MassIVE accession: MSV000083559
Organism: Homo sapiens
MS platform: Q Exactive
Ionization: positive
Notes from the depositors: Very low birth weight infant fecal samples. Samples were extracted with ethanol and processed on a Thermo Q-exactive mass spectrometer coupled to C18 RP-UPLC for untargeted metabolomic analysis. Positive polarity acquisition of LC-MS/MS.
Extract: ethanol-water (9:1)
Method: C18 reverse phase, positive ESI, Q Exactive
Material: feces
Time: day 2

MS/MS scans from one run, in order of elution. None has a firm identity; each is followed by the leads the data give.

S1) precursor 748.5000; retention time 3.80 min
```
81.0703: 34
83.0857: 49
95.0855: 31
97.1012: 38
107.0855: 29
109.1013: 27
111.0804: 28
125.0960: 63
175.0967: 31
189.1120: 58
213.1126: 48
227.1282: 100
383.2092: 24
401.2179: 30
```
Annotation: Low-mass fragments fit 109.1013 C8H13+, 107.0855 C8H11+, 97.1012 C7H13+, 95.0855 C7H11+, 83.0857 C6H11+, 81.0703 C6H9+. Tentative formulas, best first: C42H70NO10+ (score 0.19, explains 100%). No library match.

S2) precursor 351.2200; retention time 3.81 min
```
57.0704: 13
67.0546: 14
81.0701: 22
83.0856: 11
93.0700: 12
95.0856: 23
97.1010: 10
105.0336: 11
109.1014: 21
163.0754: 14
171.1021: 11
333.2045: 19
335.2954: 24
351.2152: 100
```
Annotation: Low-mass fragments fit 109.1014 C8H13+, 97.1010 C7H13+, 95.0856 C7H11+, 93.0700 C7H9+, 83.0856 C6H11+, 81.0701 C6H9+, 67.0546 C5H7+, 57.0704 C4H9+. No confident formula. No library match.

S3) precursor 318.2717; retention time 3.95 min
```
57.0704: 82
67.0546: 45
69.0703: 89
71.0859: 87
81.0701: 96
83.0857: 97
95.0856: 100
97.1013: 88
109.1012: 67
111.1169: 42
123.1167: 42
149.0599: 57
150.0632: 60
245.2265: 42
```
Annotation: Low-mass fragments fit 111.1169 C8H15+, 109.1012 C8H13+, 97.1013 C7H13+, 95.0856 C7H11+, 83.0857 C6H11+, 81.0701 C6H9+, 71.0859 C5H11+, 69.0703 C5H9+, 67.0546 C5H7+, 57.0704 C4H9+. No confident formula. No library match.

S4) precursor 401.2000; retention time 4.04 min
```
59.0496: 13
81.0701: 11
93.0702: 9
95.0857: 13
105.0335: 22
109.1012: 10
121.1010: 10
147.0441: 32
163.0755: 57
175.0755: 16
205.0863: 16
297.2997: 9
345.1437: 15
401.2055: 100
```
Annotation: Low-mass fragments fit 121.1010 C9H13+, 109.1012 C8H13+, 95.0857 C7H11+, 93.0702 C7H9+, 81.0701 C6H9+, 59.0496 C3H7O+. Tentative formulas, best first: C20H33O6S+ (score 0.14, explains 90%). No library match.

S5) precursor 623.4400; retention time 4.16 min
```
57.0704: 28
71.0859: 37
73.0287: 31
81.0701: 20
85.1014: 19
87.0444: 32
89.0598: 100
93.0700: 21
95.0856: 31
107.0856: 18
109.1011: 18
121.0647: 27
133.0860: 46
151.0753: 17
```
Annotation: Low-mass fragments fit 109.1011 C8H13+, 107.0856 C8H11+, 95.0856 C7H11+, 93.0700 C7H9+, 89.0598 C4H9O2+, 87.0444 C4H7O2+, 85.1014 C6H13+, 81.0701 C6H9+, 73.0287 C3H5O2+, 71.0859 C5H11+, 57.0704 C4H9+. No confident formula. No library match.

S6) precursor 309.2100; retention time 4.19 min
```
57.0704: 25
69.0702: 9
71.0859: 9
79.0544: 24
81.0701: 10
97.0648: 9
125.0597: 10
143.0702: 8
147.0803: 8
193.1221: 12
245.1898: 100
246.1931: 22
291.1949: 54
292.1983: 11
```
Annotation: Low-mass fragments fit 81.0701 C6H9+, 79.0544 C6H7+, 71.0859 C5H11+, 69.0702 C5H9+, 57.0704 C4H9+. No confident formula. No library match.

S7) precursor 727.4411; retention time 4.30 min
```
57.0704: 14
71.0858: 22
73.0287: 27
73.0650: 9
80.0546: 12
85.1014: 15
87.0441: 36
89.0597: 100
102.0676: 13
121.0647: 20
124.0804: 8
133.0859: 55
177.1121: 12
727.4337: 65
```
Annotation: Low-mass fragments fit 89.0597 C4H9O2+, 87.0441 C4H7O2+, 85.1014 C6H13+, 73.0287 C3H5O2+, 71.0858 C5H11+, 57.0704 C4H9+. Tentative formulas, best first: C42H63O10+ (score 0.19, explains 92%). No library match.

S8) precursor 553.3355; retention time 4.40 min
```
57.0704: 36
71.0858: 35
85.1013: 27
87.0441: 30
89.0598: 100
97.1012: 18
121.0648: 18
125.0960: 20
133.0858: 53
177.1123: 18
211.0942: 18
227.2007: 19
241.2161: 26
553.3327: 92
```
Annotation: Best ion formula, uncertain: C28H50NaO9+.
Annotated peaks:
  57.0704: C4H9+
  71.0858: C5H11+
  85.1013: C6H13+
  87.0441: C4H7O2+
  89.0598: C4H9O2+
  97.1012: C7H13+
  121.0648: C8H9O+
  125.0960: C8H13O+
  133.0858: C6H13O3+
  177.1123: C8H17O4+
  211.0942: C9H16NaO4+
  227.2007: C14H27O2+
  241.2161: C15H29O2+
  553.3327: C28H50NaO9+ precursor
